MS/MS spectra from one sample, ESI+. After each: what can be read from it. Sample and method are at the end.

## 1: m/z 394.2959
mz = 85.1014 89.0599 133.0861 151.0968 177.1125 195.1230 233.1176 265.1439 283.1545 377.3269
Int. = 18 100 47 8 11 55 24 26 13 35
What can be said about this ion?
Tentative composition C23H40NO4+. RT = 11.1 min.
Assigned peaks: m/z 85.1014 C6H13+ | m/z 151.0968 C6H15O4+ | m/z 265.1439 C15H21O4+ (C8H19N lost)

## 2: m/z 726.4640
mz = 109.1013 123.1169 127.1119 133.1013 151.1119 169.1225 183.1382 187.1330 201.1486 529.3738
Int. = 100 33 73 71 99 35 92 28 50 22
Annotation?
Ranked ion formulas (unconfirmed): C35H68NO14+ (100% of fragment height). The first would be C35H64O14 as [M+NH4]+. If C35H68NO14+: fragments: 529.3738 C29H53O8+, 201.1486 C11H21O3+, 187.1330 C10H19O3+, 183.1382 C11H19O2+, 169.1225 C10H17O2+, 151.1119 C10H15O+, 133.1013 C10H13+, 127.1119 C8H15O+, 123.1169 C9H15+, 109.1013 C8H13+. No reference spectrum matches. RT = 10.2 min

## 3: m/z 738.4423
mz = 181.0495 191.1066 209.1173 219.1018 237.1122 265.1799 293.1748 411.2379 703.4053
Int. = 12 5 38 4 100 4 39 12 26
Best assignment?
Neutral losses: H2O + NH3 to 703.4053. Ranked ion formulas (unconfirmed): C39H64NO12+ (97% of fragment height). If C39H64NO12+: assigned ions: 703.4053 C39H59O11+, 411.2379 C22H35O7+, 293.1748 C17H25O4+, 265.1799 C16H25O3+, 237.1122 C13H17O4+, 219.1018 C13H15O3+, 209.1173 C12H17O3+, 191.1066 C12H15O2+, 181.0495 C9H9O4+. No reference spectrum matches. RT = 10.7 min

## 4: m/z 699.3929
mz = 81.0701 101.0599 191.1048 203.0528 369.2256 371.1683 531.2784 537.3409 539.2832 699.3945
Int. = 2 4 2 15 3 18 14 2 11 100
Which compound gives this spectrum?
Tentative composition C34H60NaO13+. RT = 10.3 min.
Assigned peaks: m/z 81.0701 C6H9+ | m/z 101.0599 C5H9O2+ | m/z 191.1048 C10H16NaO2+ | m/z 203.0528 C6H12NaO6+ | m/z 369.2256 C18H34NaO6+ | m/z 371.1683 C16H28NaO8+ | m/z 531.2784 C24H44NaO11+ (C10H16O2 lost) | m/z 537.3409 C28H50NaO8+ (C6H10O5 lost) | m/z 539.2832 C26H44NaO10+ (C8H16O3 lost) | m/z 699.3945 C34H60NaO13+ (precursor)

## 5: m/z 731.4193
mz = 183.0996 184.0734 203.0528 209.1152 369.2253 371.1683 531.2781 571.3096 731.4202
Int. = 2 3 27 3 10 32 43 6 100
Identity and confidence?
Ranked ion formulas (unconfirmed): C35H64NaO14+ (95% of fragment height). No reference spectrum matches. RT = 10.3 min

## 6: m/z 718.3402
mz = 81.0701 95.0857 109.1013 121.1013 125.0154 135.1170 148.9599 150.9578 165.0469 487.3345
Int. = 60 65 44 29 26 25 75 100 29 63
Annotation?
Small ions: 135.1170 C10H15+, 121.1013 C9H13+, 109.1013 C8H13+, 95.0857 C7H11+, 81.0701 C6H9+. No formula scored well. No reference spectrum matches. RT = 11.2 min

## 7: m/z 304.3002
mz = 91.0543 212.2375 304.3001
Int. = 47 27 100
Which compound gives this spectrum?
[M]+ of C21H38N: Benzododecinium, CCCCCCCCCCCC[N+](C)(C)Cc1ccccc1, or an isomer much like it. Likely class: Benzene and substituted derivatives. RT = 10.5 min.
Assigned peaks: m/z 91.0543 C7H7+ | m/z 212.2375 C14H30N+ (C7H8 lost) | m/z 304.3001 C21H38N+ (precursor)
Ranked candidates for C21H38N [M]+: Benzododecinium, CCCCCCCCCCCC[N+](C)(C)Cc1ccccc1: 97% | other: 3%

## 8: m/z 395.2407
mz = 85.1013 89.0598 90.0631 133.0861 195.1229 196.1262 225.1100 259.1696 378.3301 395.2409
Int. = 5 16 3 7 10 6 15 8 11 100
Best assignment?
C20H36NaO6+; most likely C20H36O6 as [M+Na]+. No structure assigned. RT = 10.9 min.
Assigned peaks: m/z 85.1013 C6H13+ | m/z 89.0598 C4H9O2+ | m/z 133.0861 C6H13O3+ | m/z 195.1229 C8H19O5+ | m/z 225.1100 C10H18NaO4+ (C10H18O2 lost) | m/z 259.1696 C17H23O2+ (C3H13NaO4 lost) | m/z 395.2409 C20H36NaO6+ (precursor)

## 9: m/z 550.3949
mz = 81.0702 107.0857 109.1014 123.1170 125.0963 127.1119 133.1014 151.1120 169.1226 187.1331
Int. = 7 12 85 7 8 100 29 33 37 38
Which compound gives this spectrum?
Tentative composition C28H56NO9+. This ion alone may not settle the call. RT = 10.5 min.
Assigned peaks: m/z 81.0702 C6H9+ | m/z 107.0857 C8H11+ | m/z 109.1014 C8H13+ | m/z 123.1170 C9H15+ | m/z 125.0963 C8H13O+ | m/z 127.1119 C8H15O+ | m/z 133.1014 C10H13+ | m/z 151.1120 C10H15O+ | m/z 169.1226 C10H17O2+ | m/z 187.1331 C10H19O3+

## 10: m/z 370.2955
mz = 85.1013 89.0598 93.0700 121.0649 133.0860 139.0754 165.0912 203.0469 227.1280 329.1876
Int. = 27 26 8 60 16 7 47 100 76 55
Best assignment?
C21H40NO4+; most likely C21H36O4 as [M+NH4]+. No structure assigned. Likely class: Phenol ethers. RT = 10.8 min.
Assigned peaks: m/z 85.1013 C6H13+ | m/z 93.0700 C7H9+ | m/z 121.0649 C8H9O+ | m/z 139.0754 C8H11O2+ | m/z 165.0912 C10H13O2+ | m/z 227.1280 C12H19O4+ (C9H21N lost)
Ranked candidates for C21H36O4 [M+NH4]+: CCCCCCC(C)(C)c1ccc(OCCOCCOCCO)cc1: 29% | other: 71%

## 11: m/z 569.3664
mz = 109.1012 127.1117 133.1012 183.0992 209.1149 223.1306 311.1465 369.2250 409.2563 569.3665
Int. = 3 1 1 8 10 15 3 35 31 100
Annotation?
Ranked ion formulas (unconfirmed): C29H54NaO9+ (100% of fragment height). The first would be C29H54O9 as [M+Na]+. If C29H54NaO9+: main product ions: 409.2563 C21H38NaO6+, 369.2250 C18H34NaO6+, 311.1465 C14H24NaO6+, 223.1306 C11H20NaO3+, 209.1149 C10H18NaO3+, 183.0992 C8H16NaO3+, 133.1012 C10H13+, 127.1117 C8H15O+, 109.1012 C8H13+. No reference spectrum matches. RT = 10.8 min

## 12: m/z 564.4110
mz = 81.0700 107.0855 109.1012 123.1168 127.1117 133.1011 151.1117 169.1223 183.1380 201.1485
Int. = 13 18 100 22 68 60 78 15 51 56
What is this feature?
Tentative composition C29H58NO9+. This ion alone may not settle the call. RT = 10.8 min.
Assigned peaks: m/z 81.0700 C6H9+ | m/z 107.0855 C8H11+ | m/z 109.1012 C8H13+ | m/z 123.1168 C9H15+ | m/z 127.1117 C8H15O+ | m/z 133.1011 C10H13+ | m/z 151.1117 C10H15O+ | m/z 169.1223 C10H17O2+ | m/z 183.1380 C11H19O2+ | m/z 201.1485 C11H21O3+

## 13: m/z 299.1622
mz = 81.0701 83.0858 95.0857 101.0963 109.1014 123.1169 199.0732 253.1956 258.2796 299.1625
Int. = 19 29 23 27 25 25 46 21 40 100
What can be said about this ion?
Likely Bis(2-butoxyethyl) hydrogen phosphate, CCCCOCCOP(=O)(O)OCCOCCCC or a close isomer (C12H27O6P, [M+H]+). Likely class: Organic phosphoric acids and derivatives. RT = 10.4 min.
Assigned peaks: m/z 81.0701 C6H9+ | m/z 83.0858 C6H11+ | m/z 95.0857 C7H11+ | m/z 101.0963 C6H13O+ (C6H15O5P lost) | m/z 109.1014 C8H13+ (C4H15O6P lost) | m/z 123.1169 C9H15+ (C3H13O6P lost) | m/z 199.0732 C6H16O5P+ (C6H12O lost) | m/z 299.1625 C12H28O6P+ (precursor)
Ranked candidates for C12H27O6P [M+H]+: Bis(2-butoxyethyl) hydrogen phosphate, CCCCOCCOP(=O)(O)OCCOCCCC: 40% | other: 60%

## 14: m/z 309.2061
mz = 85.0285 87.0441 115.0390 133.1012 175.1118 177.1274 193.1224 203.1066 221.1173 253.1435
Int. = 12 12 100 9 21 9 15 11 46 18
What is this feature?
C18H29O4+; most likely C18H28O4 as [M+H]+. No structure assigned. RT = 10.2 min.
Assigned peaks: m/z 85.0285 C4H5O2+ | m/z 87.0441 C4H7O2+ | m/z 115.0390 C5H7O3+ (C13H22O lost) | m/z 133.1012 C10H13+ (C8H16O4 lost) | m/z 175.1118 C12H15O+ (C6H14O3 lost) | m/z 177.1274 C12H17O+ (C6H12O3 lost) | m/z 193.1224 C12H17O2+ (C6H12O2 lost) | m/z 221.1173 C13H17O3+ (C5H12O lost) | m/z 253.1435 C14H21O4+ (C4H8 lost)

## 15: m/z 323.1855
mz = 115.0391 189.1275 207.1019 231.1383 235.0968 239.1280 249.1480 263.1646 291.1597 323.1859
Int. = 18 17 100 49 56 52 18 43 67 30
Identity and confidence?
C18H27O5+; most likely C18H26O5 as [M+H]+. No structure assigned. RT = 10.2 min.
Assigned peaks: m/z 115.0391 C5H7O3+ | m/z 189.1275 C13H17O+ (C5H10O4 lost) | m/z 207.1019 C12H15O3+ (C6H12O2 lost) | m/z 231.1383 C15H19O2+ (C3H8O3 lost) | m/z 235.0968 C13H15O4+ (C5H12O lost) | m/z 239.1280 C13H19O4+ (C5H8O lost) | m/z 249.1480 C15H21O3+ (C3H6O2 lost) | m/z 263.1646 C16H23O3+ (C2H4O2 lost) | m/z 291.1597 C17H23O4+ (CH4O lost) | m/z 323.1859 C18H27O5+ (precursor)

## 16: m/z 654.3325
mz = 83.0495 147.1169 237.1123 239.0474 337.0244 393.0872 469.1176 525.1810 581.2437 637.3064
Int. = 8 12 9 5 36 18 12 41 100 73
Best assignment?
[M+NH4]+ of C33H50O8P2; best candidate, uncertain: CC(C)(C)c1ccc(OP2(=O)OCC3(CO2)COP(=O)(Oc2ccc(C(C)(C)C)cc2C(C)(C)C)OC3)c(C(C)(C)C)c1. Likely class: Organic phosphoric acids and derivatives. RT = 11.1 min.
Assigned peaks: m/z 83.0495 C5H7O+ | m/z 147.1169 C11H15+ | m/z 237.1123 C13H17O4+ | m/z 239.0474 C11H12O4P+ | m/z 337.0244 C11H15O8P2+ | m/z 393.0872 C15H23O8P2+ | m/z 469.1176 C21H27O8P2+ (C12H27N lost) | m/z 525.1810 C25H35O8P2+ (C8H19N lost) | m/z 581.2437 C29H43O8P2+ (C4H11N lost) | m/z 637.3064 C33H51O8P2+ (NH3 lost)
Ranked candidates for C33H50O8P2 [M+NH4]+: CC(C)(C)c1ccc(OP2(=O)OCC3(CO2)COP(=O)(Oc2ccc(C(C)(C)C)cc2C(C)(C)C)OC3)c(C(C)(C)C)c1: 64% | other: 36%

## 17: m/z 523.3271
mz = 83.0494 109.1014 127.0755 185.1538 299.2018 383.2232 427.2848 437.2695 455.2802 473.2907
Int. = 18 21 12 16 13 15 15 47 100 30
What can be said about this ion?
C29H47O8+; most likely C29H46O8 as [M+H]+. No structure assigned. RT = 11.1 min.
Assigned peaks: m/z 83.0494 C5H7O+ | m/z 109.1014 C8H13+ | m/z 127.0755 C7H11O2+ | m/z 185.1538 C11H21O2+ | m/z 299.2018 C20H27O2+ | m/z 427.2848 C27H39O4+ (C2H8O4 lost) | m/z 437.2695 C28H37O4+ (CH10O4 lost) | m/z 455.2802 C28H39O5+ (CH8O3 lost) | m/z 473.2907 C28H41O6+ (CH6O2 lost)

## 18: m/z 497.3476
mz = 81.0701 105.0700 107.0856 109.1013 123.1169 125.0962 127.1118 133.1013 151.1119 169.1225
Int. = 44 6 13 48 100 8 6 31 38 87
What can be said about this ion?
Ranked ion formulas (unconfirmed): C28H49O7+ (100% of fragment height). The first would be C28H48O7 as [M+H]+. If C28H49O7+: assigned ions: 169.1225 C10H17O2+, 151.1119 C10H15O+, 133.1013 C10H13+, 127.1118 C8H15O+, 125.0962 C8H13O+, 123.1169 C9H15+, 109.1013 C8H13+, 107.0856 C8H11+, 105.0700 C8H9+, 81.0701 C6H9+. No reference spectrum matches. RT = 10.8 min

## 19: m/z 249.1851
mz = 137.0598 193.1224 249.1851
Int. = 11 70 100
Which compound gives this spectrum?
Likely 3',5'-Bis(tert-butyl)-4'-hydroxyacetophenone, CC(=O)c1cc(C(C)(C)C)c(O)c(C(C)(C)C)c1 (C16H24O2, [M+H]+). RT = 10.3 min.
Assigned peaks: m/z 137.0598 C8H9O2+ (C8H16 lost) | m/z 193.1224 C12H17O2+ from *c1cc(C(C)=O)cc(C(C)(C)C)c1O | m/z 249.1851 C16H25O2+ (precursor)
Ranked candidates for C16H24O2 [M+H]+: 3',5'-Bis(tert-butyl)-4'-hydroxyacetophenone, CC(=O)c1cc(C(C)(C)C)c(O)c(C(C)(C)C)c1: 86% | 1-(3,5-dibutyl-4-hydroxyphenyl)ethanone, CCCCc1cc(C(C)=O)cc(CCCC)c1O: 4% | other: 10%

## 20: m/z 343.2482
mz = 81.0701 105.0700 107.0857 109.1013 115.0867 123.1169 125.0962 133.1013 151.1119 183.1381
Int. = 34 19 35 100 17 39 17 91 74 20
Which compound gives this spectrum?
C19H35O5+; most likely C19H34O5 as [M+H]+. No structure assigned. RT = 10.2 min.
Assigned peaks: m/z 81.0701 C6H9+ | m/z 105.0700 C8H9+ | m/z 107.0857 C8H11+ | m/z 109.1013 C8H13+ | m/z 123.1169 C9H15+ | m/z 125.0962 C8H13O+ | m/z 133.1013 C10H13+ | m/z 151.1119 C10H15O+ (C9H20O4 lost) | m/z 183.1381 C11H19O2+ (C8H16O3 lost)

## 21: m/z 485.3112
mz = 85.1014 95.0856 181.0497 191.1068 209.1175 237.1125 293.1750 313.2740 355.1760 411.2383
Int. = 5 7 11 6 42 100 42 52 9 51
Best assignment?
C26H45O8+; most likely C26H44O8 as [M+H]+. No structure assigned. Likely class: Carboxylic acids and derivatives. RT = 10.2 min.
Assigned peaks: m/z 85.1014 C6H13+ | m/z 95.0856 C7H11+ | m/z 181.0497 C9H9O4+ | m/z 191.1068 C12H15O2+ | m/z 209.1175 C12H17O3+ | m/z 237.1125 C13H17O4+ | m/z 293.1750 C17H25O4+ (C9H20O4 lost) | m/z 313.2740 C19H37O3+ (C7H8O5 lost) | m/z 355.1760 C18H27O7+ (C8H18O lost) | m/z 411.2383 C22H35O7+ (C4H10O lost)
Ranked candidates for C26H44O8 [M+H]+: tetrabutyl cyclohexane-1,2,4,5-tetracarboxylate, CCCCOC(=O)C1CC(C(=O)OCCCC)C(C(=O)OCCCC)CC1C(=O)OCCCC: 20% | CC(C)COC(=O)C1CC(C(=O)OCC(C)C)C(C(=O)OCC(C)C)CC1C(=O)OCC(C)C: 16% | tetrabutyl cyclohexane-1,1,2,2-tetracarboxylate, CCCCOC(=O)C1(C(=O)OCCCC)CCCCC1(C(=O)OCCCC)C(=O)OCCCC: 4% | CC(C)COC(=O)C1(C(=O)OCC(C)C)CCCCC1(C(=O)OCC(C)C)C(=O)OCC(C)C: 3% | other: 57%

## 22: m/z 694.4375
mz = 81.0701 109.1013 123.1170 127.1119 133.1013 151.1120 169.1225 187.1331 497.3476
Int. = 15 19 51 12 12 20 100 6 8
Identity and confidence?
Ranked ion formulas (unconfirmed): C34H64NO13+ (98% of fragment height). The first would be C34H60O13 as [M+NH4]+. If C34H64NO13+: fragments: 497.3476 C28H49O7+, 187.1331 C10H19O3+, 169.1225 C10H17O2+, 151.1120 C10H15O+, 133.1013 C10H13+, 127.1119 C8H15O+, 123.1170 C9H15+, 109.1013 C8H13+, 81.0701 C6H9+. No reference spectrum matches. RT = 10.3 min

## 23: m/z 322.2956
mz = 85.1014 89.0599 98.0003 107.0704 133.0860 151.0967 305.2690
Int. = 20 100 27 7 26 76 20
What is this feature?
Tentatively 2-[2-(2-undecoxyethoxy)ethoxy]ethanol, CCCCCCCCCCCOCCOCCOCCO or a related isomer (C17H36O4, [M+NH4]+). Likely class: Organooxygen compounds. RT = 10.7 min.
Assigned peaks: m/z 85.1014 C6H13+ | m/z 107.0704 C4H11O3+ | m/z 151.0967 C6H15O4+ (C11H25N lost) | m/z 305.2690 C17H37O4+ (NH3 lost)
Ranked candidates for C17H36O4 [M+NH4]+: 2-[2-(2-undecoxyethoxy)ethoxy]ethanol, CCCCCCCCCCCOCCOCCOCCO: 69% | 2-[2-[2-(9-methyldecoxy)ethoxy]ethoxy]ethanol, CC(C)CCCCCCCCOCCOCCOCCO: 7% | other: 24%

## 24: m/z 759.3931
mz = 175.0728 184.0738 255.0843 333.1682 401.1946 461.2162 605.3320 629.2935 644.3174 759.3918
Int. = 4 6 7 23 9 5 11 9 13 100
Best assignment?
Ranked ion formulas (unconfirmed): C39H60NaO13+ (96% of fragment height). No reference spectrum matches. RT = 10.4 min

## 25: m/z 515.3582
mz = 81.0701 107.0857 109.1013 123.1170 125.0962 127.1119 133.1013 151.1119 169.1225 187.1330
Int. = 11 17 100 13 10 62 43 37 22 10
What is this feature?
[M+H]+ of C28H50O8; best candidate, uncertain: CC(C)(C)CC(C)(C)c1ccc(OCCOCCOCCOCCOCCOCCOCCO)cc1. A better scan would help confirm this. RT = 10.5 min.
Assigned peaks: m/z 81.0701 C6H9+ | m/z 107.0857 C8H11+ | m/z 109.1013 C8H13+ | m/z 123.1170 C9H15+ | m/z 125.0962 C8H13O+ | m/z 127.1119 C8H15O+ | m/z 133.1013 C10H13+ | m/z 151.1119 C10H15O+ | m/z 169.1225 C10H17O2+ | m/z 187.1330 C10H19O3+
Ranked candidates for C28H50O8 [M+H]+: CC(C)(C)CC(C)(C)c1ccc(OCCOCCOCCOCCOCCOCCOCCO)cc1: 66% | other: 34%

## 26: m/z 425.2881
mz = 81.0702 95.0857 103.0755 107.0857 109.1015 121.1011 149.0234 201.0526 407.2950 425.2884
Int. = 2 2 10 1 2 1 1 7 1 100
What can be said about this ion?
Tentative composition C22H42NaO6+. This ion alone may not settle the call. RT = 11.2 min.
Assigned peaks: m/z 81.0702 C6H9+ | m/z 95.0857 C7H11+ | m/z 103.0755 C5H11O2+ | m/z 107.0857 C8H11+ | m/z 109.1015 C8H13+ | m/z 121.1011 C9H13+ | m/z 425.2884 C22H42NaO6+ (precursor)

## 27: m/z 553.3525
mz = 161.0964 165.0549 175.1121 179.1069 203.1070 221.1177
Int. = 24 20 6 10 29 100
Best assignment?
Tentative composition C34H49O6+. A better scan would help confirm this. RT = 10.4 min.
Assigned peaks: m/z 161.0964 C11H13O+ | m/z 165.0549 C9H9O3+ | m/z 175.1121 C12H15O+ | m/z 179.1069 C11H15O2+ | m/z 203.1070 C13H15O2+ | m/z 221.1177 C13H17O3+

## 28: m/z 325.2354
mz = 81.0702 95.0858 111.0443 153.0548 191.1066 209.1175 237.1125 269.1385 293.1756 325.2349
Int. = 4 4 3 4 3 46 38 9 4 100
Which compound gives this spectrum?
C17H34NaO4+; most likely C17H34O4 as [M+Na]+. No structure assigned. RT = 11.2 min

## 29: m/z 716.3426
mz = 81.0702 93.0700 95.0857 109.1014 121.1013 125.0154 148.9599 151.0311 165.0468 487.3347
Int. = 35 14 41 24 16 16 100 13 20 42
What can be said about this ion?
Small ions: 121.1013 C9H13+, 109.1014 C8H13+, 95.0857 C7H11+, 93.0700 C7H9+, 81.0702 C6H9+. No formula scored well. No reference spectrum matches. RT = 11.2 min

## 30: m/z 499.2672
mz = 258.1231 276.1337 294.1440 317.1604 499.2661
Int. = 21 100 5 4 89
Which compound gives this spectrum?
Ranked ion formulas (unconfirmed): C27H40NaO7+ (100% of fragment height). The first would be C27H40O7 as [M+Na]+. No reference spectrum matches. RT = 10.5 min

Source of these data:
Source given for the study: environmental samples
Mass spectrometer: Q Exactive
Study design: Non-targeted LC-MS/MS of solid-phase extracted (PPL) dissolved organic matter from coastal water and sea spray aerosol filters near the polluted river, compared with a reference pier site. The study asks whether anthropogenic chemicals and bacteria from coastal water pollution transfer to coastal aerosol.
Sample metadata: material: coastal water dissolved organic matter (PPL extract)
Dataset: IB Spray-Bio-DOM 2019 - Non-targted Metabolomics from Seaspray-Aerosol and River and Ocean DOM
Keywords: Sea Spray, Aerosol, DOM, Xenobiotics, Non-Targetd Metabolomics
